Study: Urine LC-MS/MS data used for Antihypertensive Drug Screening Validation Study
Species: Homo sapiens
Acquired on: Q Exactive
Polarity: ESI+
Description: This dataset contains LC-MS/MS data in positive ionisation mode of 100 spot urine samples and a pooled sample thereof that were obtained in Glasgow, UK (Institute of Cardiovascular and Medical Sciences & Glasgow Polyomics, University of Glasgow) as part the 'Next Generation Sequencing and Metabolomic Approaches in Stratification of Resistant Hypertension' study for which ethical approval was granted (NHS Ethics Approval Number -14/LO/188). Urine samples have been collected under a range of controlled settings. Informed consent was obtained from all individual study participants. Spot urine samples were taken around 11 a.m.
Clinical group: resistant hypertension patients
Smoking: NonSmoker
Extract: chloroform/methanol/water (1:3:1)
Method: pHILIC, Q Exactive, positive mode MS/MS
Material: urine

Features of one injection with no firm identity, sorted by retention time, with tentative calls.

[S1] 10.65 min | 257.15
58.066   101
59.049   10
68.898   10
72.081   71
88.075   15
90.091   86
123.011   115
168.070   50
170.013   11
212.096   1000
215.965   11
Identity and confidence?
By mass alone: 90.091 C4H12NO+, 72.081 C4H10N+, 58.066 C3H8N+.

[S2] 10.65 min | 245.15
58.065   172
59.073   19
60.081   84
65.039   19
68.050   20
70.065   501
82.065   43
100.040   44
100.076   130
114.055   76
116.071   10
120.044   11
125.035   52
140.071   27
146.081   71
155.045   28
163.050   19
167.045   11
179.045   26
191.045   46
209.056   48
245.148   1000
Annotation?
By mass alone: 146.081 C6H12NO3+, 140.071 C7H10NO2+, 114.055 C5H8NO2+, 100.076 C5H10NO+, 100.040 C4H6NO2+, 82.065 C5H8N+, 70.065 C4H8N+, 60.081 C3H10N+, 58.065 C3H8N+.

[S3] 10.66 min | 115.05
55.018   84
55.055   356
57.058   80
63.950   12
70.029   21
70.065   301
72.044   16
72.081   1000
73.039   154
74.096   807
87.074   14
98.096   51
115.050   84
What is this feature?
By mass alone: 73.039 C2H5N2O+, 55.018 C3H3O+.

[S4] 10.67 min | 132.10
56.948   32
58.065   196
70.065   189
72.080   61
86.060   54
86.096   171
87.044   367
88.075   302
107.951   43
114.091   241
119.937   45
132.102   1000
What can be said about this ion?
By mass alone: 114.091 C6H12NO+, 88.075 C4H10NO+, 86.096 C5H12N+, 86.060 C4H8NO+, 72.080 C4H10N+, 58.065 C3H8N+.

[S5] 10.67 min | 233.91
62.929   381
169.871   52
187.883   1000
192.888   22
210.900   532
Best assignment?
Likely inorganic or metal-containing ion. Confidence 0.80.

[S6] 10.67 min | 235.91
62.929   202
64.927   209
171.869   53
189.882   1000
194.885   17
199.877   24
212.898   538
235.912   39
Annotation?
Likely inorganic or metal-containing ion. Confidence 0.80.

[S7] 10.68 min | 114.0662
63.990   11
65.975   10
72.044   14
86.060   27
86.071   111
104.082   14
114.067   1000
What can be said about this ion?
By mass alone: 86.071 C3H8N3+, 86.060 C4H8NO+, 72.044 C3H6NO+.

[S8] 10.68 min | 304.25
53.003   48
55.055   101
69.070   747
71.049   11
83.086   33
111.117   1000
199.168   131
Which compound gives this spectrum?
By mass alone: 111.117 C8H15+, 69.070 C5H9+, 55.055 C4H7+.

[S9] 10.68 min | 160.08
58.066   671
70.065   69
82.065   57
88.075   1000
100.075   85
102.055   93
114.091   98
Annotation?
By mass alone: 114.091 C6H12NO+, 100.075 C5H10NO+, 88.075 C4H10NO+, 82.065 C5H8N+, 70.065 C4H8N+, 58.066 C3H8N+.

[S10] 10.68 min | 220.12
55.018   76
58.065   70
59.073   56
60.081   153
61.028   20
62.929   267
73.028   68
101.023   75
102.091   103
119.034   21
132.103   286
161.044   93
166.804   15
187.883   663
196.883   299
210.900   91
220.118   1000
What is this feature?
By mass alone: 60.081 C3H10N+, 58.065 C3H8N+, 55.018 C3H3O+.

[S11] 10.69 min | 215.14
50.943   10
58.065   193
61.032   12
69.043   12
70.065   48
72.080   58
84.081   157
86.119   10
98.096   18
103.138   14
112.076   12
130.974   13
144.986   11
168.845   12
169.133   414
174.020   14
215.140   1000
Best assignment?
By mass alone: 84.081 C5H10N+, 72.080 C4H10N+, 70.065 C4H8N+, 58.065 C3H8N+.

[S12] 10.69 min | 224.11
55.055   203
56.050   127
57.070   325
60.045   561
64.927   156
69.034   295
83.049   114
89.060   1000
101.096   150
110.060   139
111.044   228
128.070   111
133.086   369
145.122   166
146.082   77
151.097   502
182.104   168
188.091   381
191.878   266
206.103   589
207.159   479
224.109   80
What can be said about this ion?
By mass alone: 110.060 C6H8NO+, 83.049 C5H7O+, 69.034 C4H5O+, 60.045 C2H6NO+, 57.070 C4H9+, 56.050 C3H6N+, 55.055 C4H7+.

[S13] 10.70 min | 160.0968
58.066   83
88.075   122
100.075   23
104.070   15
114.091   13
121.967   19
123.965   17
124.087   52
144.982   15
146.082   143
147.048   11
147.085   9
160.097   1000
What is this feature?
By mass alone: 114.091 C6H12NO+, 104.070 C4H10NO2+, 100.075 C5H10NO+, 88.075 C4H10NO+, 58.066 C3H8N+.

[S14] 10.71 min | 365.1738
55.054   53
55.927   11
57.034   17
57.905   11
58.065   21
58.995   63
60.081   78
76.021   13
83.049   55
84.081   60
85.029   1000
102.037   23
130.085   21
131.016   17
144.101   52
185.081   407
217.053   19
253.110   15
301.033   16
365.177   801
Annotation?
By mass alone: 85.029 C4H5O2+, 84.081 C5H10N+, 83.049 C5H7O+, 60.081 C3H10N+, 55.054 C4H7+.

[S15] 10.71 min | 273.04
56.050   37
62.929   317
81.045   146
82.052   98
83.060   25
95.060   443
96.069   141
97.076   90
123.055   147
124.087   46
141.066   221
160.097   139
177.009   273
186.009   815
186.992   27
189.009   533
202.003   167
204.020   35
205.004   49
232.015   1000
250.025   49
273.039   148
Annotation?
By mass alone: 141.066 C6H9N2O2+, 97.076 C5H9N2+, 95.060 C5H7N2+, 81.045 C4H5N2+.

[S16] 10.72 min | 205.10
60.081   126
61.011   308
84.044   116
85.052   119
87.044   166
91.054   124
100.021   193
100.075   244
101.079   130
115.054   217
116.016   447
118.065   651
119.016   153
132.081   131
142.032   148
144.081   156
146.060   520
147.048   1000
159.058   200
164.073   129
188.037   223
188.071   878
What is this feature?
By mass alone: 115.054 C9H7+, 100.075 C5H10NO+, 91.054 C7H7+, 87.044 C4H7O2+, 84.044 C4H6NO+, 60.081 C3H10N+.

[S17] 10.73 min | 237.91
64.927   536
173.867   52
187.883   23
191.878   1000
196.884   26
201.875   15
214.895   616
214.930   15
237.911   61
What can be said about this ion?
Likely inorganic or metal-containing ion. Confidence 0.80.

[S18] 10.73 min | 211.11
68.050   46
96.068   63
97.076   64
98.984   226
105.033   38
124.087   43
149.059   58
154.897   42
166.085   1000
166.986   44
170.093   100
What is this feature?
No annotation.

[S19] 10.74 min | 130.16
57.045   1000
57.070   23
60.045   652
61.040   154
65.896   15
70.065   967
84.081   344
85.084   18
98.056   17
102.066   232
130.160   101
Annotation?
No annotation.

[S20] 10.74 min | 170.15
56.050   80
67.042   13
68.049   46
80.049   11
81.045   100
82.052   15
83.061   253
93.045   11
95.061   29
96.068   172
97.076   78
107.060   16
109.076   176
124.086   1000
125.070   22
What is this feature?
Unknown.

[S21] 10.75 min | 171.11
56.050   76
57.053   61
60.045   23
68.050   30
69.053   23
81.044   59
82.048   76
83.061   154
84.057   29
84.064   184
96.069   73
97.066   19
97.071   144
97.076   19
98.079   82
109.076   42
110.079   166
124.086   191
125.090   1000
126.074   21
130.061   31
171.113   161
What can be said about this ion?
Not annotated.

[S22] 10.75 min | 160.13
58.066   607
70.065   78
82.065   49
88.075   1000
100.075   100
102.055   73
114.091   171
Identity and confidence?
By mass alone: 114.091 C6H12NO+, 100.075 C5H10NO+, 88.075 C4H10NO+.
